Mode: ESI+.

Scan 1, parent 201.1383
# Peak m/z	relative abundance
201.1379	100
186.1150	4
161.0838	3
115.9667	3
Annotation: Likely formula C13H16N2 ([M+H]+, ion C13H17N2+). tR 8.9 min.

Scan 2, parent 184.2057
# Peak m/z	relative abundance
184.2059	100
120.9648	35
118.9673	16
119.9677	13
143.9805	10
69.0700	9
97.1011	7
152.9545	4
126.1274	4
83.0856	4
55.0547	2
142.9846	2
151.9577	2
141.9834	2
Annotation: Best ion formula, uncertain: C12H26N+. This spectrum alone may not be enough to confirm it. tR 8.9 min.

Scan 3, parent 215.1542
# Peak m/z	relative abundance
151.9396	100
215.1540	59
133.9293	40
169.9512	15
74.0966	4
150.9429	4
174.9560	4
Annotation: Likely inorganic or metal-containing ion. tR 9.0 min.

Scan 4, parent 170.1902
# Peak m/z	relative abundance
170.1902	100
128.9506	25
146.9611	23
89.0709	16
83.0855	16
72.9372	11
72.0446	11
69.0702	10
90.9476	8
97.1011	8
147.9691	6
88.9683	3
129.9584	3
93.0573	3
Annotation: The ion is C11H24N+. tR 9.3 min.

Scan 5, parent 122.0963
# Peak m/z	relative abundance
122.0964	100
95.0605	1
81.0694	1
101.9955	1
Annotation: The ion is C8H12N+. tR 9.4 min.

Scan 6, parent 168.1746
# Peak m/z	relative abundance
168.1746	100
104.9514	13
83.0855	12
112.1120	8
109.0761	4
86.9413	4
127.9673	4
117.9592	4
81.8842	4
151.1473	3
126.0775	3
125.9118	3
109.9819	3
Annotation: Likely formula C11H21N ([M+H]+, ion C11H22N+). tR 9.4 min.

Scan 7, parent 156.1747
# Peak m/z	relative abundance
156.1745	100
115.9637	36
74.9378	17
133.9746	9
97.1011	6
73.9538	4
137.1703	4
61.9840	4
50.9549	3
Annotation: Best ion formula, uncertain: C10H22N+. tR 10.5 min.

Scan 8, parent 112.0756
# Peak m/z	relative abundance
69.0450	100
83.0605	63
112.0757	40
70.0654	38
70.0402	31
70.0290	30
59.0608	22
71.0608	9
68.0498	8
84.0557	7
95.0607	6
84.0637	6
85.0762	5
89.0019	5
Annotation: Likely formula C6H9NO ([M+H]+, ion C6H10NO+). tR 11.8 min.

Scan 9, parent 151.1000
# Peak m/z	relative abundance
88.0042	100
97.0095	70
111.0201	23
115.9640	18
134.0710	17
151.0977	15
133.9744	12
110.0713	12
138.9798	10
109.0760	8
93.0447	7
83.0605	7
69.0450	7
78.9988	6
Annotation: Likely formula C7H10N4 ([M+H]+, ion C7H11N4+). Much of the strong signal is not assigned to this ion. tR 11.9 min.

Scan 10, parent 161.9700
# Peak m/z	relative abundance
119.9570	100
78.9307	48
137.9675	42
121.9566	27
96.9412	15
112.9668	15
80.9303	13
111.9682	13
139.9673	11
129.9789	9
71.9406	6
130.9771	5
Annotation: Likely inorganic or metal-containing ion. tR 11.9 min.

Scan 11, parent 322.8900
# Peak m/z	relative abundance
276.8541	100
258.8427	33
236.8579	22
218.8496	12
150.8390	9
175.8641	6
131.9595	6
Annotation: Likely inorganic or metal-containing ion. tR 11.9 min.

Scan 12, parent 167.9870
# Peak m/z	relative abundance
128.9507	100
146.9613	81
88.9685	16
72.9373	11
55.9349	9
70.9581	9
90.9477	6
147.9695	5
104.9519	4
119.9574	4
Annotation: Likely inorganic or metal-containing ion. tR 11.9 min.

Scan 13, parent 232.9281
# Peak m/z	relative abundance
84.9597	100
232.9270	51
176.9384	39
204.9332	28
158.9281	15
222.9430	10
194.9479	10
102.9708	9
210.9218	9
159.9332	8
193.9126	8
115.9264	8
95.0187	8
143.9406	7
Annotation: Likely inorganic or metal-containing ion. tR 12.0 min.

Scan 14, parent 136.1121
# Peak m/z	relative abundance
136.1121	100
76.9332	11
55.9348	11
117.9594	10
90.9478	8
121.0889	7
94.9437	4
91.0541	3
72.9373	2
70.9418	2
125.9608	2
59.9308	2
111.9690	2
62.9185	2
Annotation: Best ion formula, uncertain: C9H14N+. tR 12.5 min.

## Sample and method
Organism or sample type: Homo sapiens
MS platform: Q Exactive
Study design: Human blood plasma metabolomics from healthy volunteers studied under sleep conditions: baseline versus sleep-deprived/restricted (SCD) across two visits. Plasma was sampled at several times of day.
Time: Visit2
Method: C18 positive mode Q Exactive
Material: blood plasma
Sampling clock time: 5:20
Extract: methanol-water (4:1)
Clinical group: sleep deprivation
Data set: ONR Primary - Human-Plasma
